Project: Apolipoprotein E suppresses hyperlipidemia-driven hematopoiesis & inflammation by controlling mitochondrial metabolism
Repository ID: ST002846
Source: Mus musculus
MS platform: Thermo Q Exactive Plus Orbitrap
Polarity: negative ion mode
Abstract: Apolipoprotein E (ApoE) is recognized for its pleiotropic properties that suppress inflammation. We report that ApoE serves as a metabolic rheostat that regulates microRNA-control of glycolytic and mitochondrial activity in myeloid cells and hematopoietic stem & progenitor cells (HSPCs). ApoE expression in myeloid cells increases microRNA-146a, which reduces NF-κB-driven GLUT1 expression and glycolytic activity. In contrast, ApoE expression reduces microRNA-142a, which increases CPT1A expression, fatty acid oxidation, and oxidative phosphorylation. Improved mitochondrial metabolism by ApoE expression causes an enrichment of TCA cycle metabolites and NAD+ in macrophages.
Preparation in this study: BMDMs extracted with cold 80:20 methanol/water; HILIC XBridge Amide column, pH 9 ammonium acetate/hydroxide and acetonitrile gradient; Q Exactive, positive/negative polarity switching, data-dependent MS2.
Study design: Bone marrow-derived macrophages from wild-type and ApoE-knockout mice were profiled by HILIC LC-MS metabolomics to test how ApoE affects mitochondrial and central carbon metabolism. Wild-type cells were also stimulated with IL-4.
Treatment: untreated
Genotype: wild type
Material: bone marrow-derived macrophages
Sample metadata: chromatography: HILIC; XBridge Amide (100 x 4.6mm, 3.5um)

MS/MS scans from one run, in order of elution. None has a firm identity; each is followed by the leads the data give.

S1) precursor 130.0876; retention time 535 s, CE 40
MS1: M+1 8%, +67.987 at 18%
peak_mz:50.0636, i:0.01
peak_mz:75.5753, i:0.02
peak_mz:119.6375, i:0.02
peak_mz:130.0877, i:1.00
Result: Composition C6H12NO2-; not identified further. This scan alone may not settle the call.

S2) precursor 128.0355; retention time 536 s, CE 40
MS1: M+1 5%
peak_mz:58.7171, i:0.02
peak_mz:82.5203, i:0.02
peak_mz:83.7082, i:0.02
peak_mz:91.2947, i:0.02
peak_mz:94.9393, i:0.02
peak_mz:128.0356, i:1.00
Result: Composition C5H6NO3-; not identified further. This scan alone may not settle the call.

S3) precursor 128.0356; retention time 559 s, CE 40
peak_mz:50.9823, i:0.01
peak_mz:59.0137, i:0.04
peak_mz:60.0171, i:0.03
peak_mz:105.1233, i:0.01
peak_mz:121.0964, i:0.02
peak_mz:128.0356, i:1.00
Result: Composition C5H6NO3-; not identified further. The spectrum may be mixed.

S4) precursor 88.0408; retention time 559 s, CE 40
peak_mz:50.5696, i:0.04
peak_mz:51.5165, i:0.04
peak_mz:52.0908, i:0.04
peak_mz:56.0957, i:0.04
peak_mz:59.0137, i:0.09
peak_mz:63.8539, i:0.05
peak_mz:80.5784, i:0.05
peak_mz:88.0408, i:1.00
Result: Composition C3H6NO2-; not identified further. This scan alone may not settle the call.

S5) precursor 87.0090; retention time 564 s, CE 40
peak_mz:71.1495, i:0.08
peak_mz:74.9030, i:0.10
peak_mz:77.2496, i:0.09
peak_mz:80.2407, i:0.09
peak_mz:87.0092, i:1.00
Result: Tentative composition C3H3O3-. May be an in-source fragment.

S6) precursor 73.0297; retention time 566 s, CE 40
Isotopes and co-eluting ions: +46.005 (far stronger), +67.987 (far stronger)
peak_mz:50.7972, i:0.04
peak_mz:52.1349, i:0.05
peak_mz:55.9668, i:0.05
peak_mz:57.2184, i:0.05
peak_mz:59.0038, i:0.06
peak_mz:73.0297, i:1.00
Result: Tentative composition C3H5O2-. This scan alone may not settle the call.

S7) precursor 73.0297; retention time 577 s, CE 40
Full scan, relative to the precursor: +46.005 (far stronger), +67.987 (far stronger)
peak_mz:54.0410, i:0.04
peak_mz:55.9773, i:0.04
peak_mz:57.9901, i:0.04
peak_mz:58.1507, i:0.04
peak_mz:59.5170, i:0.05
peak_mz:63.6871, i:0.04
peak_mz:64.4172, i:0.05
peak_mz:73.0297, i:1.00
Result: Ion C3H5O2-, likely [M-H]- of C3H6O2; structure open.

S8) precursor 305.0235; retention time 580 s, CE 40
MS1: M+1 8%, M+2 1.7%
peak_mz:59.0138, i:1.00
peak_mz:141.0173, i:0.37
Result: Probably not a sample metabolite as such: salt cluster ion, C8H12O8Na3-.

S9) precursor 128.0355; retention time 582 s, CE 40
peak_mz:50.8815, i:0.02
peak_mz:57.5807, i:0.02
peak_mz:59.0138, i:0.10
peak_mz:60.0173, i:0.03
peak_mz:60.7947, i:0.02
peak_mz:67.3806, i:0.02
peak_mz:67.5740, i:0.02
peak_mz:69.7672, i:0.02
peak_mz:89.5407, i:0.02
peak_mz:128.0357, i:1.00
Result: Composition C5H6NO3-; not identified further. The spectrum may be mixed.

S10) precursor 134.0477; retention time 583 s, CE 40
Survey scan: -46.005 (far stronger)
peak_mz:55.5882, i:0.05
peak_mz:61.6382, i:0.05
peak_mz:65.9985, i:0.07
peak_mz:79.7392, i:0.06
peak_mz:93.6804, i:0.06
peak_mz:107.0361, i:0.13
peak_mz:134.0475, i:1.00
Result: Composition C5H4N5-; not identified further.

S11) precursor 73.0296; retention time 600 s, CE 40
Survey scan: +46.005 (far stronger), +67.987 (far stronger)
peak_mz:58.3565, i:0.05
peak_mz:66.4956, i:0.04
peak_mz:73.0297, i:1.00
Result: Composition C3H5O2-; not identified further. May be an in-source fragment.

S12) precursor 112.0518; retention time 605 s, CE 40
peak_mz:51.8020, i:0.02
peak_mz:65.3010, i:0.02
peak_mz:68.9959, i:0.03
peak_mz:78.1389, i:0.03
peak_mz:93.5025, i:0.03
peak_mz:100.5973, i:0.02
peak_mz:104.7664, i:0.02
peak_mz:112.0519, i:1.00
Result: Composition C4H6N3O-; not identified further. This scan alone may not settle the call.

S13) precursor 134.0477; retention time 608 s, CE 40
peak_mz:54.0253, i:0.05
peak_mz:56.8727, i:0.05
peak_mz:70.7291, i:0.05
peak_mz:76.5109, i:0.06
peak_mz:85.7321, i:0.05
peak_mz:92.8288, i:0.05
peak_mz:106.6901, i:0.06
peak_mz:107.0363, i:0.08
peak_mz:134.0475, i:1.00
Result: Composition C5H4N5-; not identified further. This scan alone may not settle the call.

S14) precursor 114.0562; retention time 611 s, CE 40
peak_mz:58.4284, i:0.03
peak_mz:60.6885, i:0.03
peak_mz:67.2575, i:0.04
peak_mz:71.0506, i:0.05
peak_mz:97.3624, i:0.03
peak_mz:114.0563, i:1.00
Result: Composition C5H8NO2-; not identified further. This scan alone may not settle the call.

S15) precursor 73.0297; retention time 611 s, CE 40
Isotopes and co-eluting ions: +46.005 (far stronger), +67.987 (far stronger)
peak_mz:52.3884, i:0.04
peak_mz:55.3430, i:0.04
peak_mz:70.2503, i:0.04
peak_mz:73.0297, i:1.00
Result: Composition C3H5O2-; not identified further. May be an in-source fragment.

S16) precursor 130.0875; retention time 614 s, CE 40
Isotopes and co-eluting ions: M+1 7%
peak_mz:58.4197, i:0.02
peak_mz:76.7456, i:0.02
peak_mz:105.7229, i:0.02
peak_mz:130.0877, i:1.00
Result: Composition C6H12NO2-; not identified further. This scan alone may not settle the call.

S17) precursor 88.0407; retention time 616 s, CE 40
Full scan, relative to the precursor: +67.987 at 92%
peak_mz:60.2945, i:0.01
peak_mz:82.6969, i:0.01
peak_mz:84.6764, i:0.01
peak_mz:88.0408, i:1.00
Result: Composition C3H6NO2-; not identified further. This scan alone may not settle the call.

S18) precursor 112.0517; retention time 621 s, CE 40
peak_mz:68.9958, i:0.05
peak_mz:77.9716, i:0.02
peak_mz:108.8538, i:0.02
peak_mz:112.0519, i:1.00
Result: Composition C4H6N3O-; not identified further.

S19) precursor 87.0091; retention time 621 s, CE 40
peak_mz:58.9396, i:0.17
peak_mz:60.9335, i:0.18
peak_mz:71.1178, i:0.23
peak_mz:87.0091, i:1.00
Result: Tentative composition C3H3O3-. May be an in-source fragment.

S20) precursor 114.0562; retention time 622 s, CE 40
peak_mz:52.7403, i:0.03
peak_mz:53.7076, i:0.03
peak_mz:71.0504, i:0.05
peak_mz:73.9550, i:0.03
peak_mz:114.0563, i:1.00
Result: Composition C5H8NO2-; not identified further. This scan alone may not settle the call.

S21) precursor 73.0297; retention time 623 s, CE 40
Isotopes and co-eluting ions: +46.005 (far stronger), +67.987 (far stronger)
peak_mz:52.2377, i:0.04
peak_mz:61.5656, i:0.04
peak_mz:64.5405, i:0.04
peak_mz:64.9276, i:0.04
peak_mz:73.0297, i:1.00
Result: Tentative composition C3H5O2-. May be an in-source fragment.

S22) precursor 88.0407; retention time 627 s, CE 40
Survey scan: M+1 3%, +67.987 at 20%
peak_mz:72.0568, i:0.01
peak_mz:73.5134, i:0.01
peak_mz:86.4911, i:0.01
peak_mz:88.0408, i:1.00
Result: Composition C3H6NO2-; not identified further. This scan alone may not settle the call.
